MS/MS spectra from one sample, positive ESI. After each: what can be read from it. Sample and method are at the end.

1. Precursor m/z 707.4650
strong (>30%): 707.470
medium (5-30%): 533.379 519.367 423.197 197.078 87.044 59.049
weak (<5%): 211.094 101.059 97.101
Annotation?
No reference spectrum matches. No confident formula. Small ions: 101.059 C5H9O2+, 97.101 C7H13+, 87.044 C4H7O2+, 59.049 C3H7O+. Retention 9.4 min.

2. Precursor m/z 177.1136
strong (>30%): 137.082 [C6H9N4+]
medium (5-30%): 138.102 [C7H12N3+] 138.066 136.087 [C7H10N3+] 119.049 110.071 [C5H8N3+] 97.040 96.056 [C4H6N3+] 95.060 [C5H7N2+] 56.013
Best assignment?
Tentative composition C9H13N4+. This scan alone may not settle the call. Retention 12.0 min.

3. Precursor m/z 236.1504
strong (>30%): 190.108 [C9H12N5+] 149.082 [C7H9N4+] 124.087 [C6H10N3+] 122.071 [C6H8N3+] 113.060 112.087 [C5H10N3+] 111.092 [C6H11N2+] 110.071 [C5H8N3+] 85.076 [C4H9N2+] 59.061 [C2H7N2+]
What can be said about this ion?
Tentative composition C11H18N5O+. This ion alone may not settle the call. Retention 11.8 min.

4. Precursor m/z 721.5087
strong (>30%): 60.081 [C3H10N+] 59.061 [C2H7N2+] 58.065 [C3H8N+]
medium (5-30%): 397.274
weak (<5%): 495.267 439.204
Best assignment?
Tentative composition C44H70N2O4P+. This ion alone may not settle the call. Retention 11.2 min.

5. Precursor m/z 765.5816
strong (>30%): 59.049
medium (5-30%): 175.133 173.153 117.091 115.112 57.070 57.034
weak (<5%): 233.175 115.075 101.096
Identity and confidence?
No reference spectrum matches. No confident formula. Small ions: 173.153 C10H21O2+, 117.091 C6H13O2+, 115.112 C7H15O+, 59.049 C3H7O+, 57.070 C4H9+, 57.034 C3H5O+. Retention 10.8 min.

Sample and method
Source given for the study: built environment
MS platform: Q Exactive
Material: plastic surface swab
Setting: office building
Surface location: buildingMap
Method: C18 positive ESI Q Exactive Plus
Extract: 50% ethanol
Dataset: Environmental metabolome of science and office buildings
Tags: built environment
MassIVE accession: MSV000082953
